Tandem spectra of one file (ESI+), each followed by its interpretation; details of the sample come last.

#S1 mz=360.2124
59.0495 <19%>(C3H7O+) 70.0653 <3%> 72.0809 <40%>(C4H10N+) 84.0447 <5%>(C4H6NO+) 84.0809 <17%>(C5H10N+) 86.0965 <100%>(C5H12N+) 89.0595 <21%>(C4H9O2+) 110.0709 <4%> 116.0707 <4%>(C5H10NO2+) 128.0705 <10%>(C6H10NO2+) 129.1020 <21%>(C6H13N2O+) 130.0501 <4%>(C5H8NO3+) 130.0862 <4%>(C6H12NO2+) 148.0607 <13%>(C5H10NO4+) 185.1646 <68%>(C10H21N2O+) 199.1814 <3%> 200.0907 <3%> 213.1593 <23%>(C11H21N2O2+) 216.1233 <5%>(C10H18NO4+) 247.1280 <6%>(C10H19N2O5+) 293.1530 <3%> 307.1650 <4%>
ID: [M+H]+ of C16H29N3O6; a weak lead is Leu-Val-Glu, CC(C)CC(N)C(=O)NC(C(=O)NC(CCC(=O)O)C(=O)O)C(C)C or something close to it. Class: Polypeptides. tR 36 s.
Ranked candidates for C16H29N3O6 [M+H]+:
  Val-Ile-Glu, CCC(C)C(NC(=O)C(N)C(C)C)C(=O)NC(CCC(=O)O)C(=O)O (0.06)
  Leu-Val-Glu, CC(C)CC(N)C(=O)NC(C(=O)NC(CCC(=O)O)C(=O)O)C(C)C (0.04)
  Ile-Val-Glu, CCC(C)C(N)C(=O)NC(C(=O)NC(CCC(=O)O)C(=O)O)C(C)C (0.04)
  not listed (0.86)

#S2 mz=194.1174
58.0655 <16%>(C3H8N+) 84.0809 <2%> 96.0437 <1%> 107.0489 <3%>(C7H7O+ loss of C4H9NO) 135.0437 <59%>(C8H7O2+ loss of C3H9N) 148.0746 <2%> 166.0850 <2%> 170.9137 <4%> 188.9237 <7%> 194.1172 <100%>(precursor)
ID: [M]+ of C11H16NO2; a weak lead is (4-carboxyphenyl)methyl-trimethylazanium, C[N+](C)(C)Cc1ccc(C(=O)O)cc1 or something close to it. tR 36 s.
Ranked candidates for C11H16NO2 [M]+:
  (4-carboxyphenyl)methyl-trimethylazanium, C[N+](C)(C)Cc1ccc(C(=O)O)cc1 (0.49)
  (3-carboxyphenyl)methyl-trimethylazanium, C[N+](C)(C)Cc1cccc(C(=O)O)c1 (0.06)
  not listed (0.45)

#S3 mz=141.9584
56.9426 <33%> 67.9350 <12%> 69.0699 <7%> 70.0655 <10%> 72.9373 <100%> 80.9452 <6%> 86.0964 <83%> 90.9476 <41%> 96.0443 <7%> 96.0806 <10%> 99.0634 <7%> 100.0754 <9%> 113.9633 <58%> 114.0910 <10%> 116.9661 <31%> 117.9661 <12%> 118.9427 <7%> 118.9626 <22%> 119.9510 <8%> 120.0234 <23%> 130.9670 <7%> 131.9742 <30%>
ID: Reads as iron adduct ion (FeC3H4NO2+). tR 36 s.

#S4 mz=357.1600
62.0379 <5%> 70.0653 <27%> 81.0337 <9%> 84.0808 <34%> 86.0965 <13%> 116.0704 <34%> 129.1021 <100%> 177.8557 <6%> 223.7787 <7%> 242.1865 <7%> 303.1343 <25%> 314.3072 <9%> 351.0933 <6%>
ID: Candidate ion formulas, none certain: C23H21N2O2+ 0.33. Low-mass fragments fit 129.1021 C6H13N2O+, 116.0704 C5H10NO2+, 86.0965 C5H12N+, 84.0808 C5H10N+, 81.0337 C5H5O+, 70.0653 C4H8N+. Possible markers: 84.0808 (lysine or pipecolate immonium), 70.0653 (proline immonium). tR 37 s.

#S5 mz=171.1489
70.0652 <5%>(C4H8N+) 72.0445 <54%>(C3H6NO+ loss of C6H13N) 72.0810 <12%>(C4H10N+ loss of C5H9NO) 83.0855 <9%>(C6H11+ loss of C3H8N2O) 84.0807 <6%>(C5H10N+ loss of C4H9NO) 86.0964 <37%>(C5H12N+ loss of C4H7NO) 89.0709 <84%>(C3H9N2O+ loss of C6H10) 96.0805 <6%>(C6H10N+ loss of C3H9NO) 107.9495 <16%> 110.0606 <7%> 116.0487 <8%> 117.0344 <5%> 124.0756 <6%> 125.9604 <5%> 126.0910 <6%>(C7H12NO+ loss of C2H7N) 127.1098 <5%> 130.9664 <24%> 143.1177 <10%>(C7H15N2O+ loss of C2H4) 148.9766 <57%> 152.0698 <8%> 154.8230 <4%> 171.1490 <100%>(precursor)
ID: Tentatively 3-Cyclohexyl-1,1-dimethylurea, CN(C)C(=O)NC1CCCCC1 (C9H18N2O, [M+H]+). tR 37 s.
Ranked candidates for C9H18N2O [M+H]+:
  3-Cyclohexyl-1,1-dimethylurea, CN(C)C(=O)NC1CCCCC1 (0.56)
  not listed (0.44)

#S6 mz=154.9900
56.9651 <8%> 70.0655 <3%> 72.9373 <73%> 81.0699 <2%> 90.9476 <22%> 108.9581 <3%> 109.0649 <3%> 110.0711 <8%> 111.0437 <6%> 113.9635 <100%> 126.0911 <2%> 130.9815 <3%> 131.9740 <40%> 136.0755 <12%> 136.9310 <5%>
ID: Reads as inorganic or metal-containing ion. tR 38 s.

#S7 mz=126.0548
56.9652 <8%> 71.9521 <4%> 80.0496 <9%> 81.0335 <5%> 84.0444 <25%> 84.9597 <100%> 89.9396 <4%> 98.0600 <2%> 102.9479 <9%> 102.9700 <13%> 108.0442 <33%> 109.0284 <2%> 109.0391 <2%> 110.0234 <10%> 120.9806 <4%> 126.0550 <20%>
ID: The ion is C6H8NO2+. A better scan would help confirm this. Much of the strong signal is not assigned to this ion. tR 38 s.

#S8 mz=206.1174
107.0490 <38%>(C7H7O+ loss of C5H9NO) 139.0948 <3%> 149.0599 <6%>(C9H9O2+ loss of C3H7N) 160.1128 <4%>(C11H14N+ loss of CH2O2) 206.1174 <100%>(precursor)
ID: Ion C12H16NO2+, likely [M+H]+ of C12H15NO2; structure open. tR 38 s.

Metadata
Organism or sample type: Mus musculus
Acquired on: Q Exactive
Material: stool
Latitude and longitude as deposited: 42.06 N, 87.67 W
Extract: methanol-water (1:1)
Sleep: sleep deprivation
Method: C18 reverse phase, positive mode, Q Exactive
Treatment: BBS (control)
Time: pre sleep deprivation
Strain: C57BL/6N
Project: ONR Primary - Stool
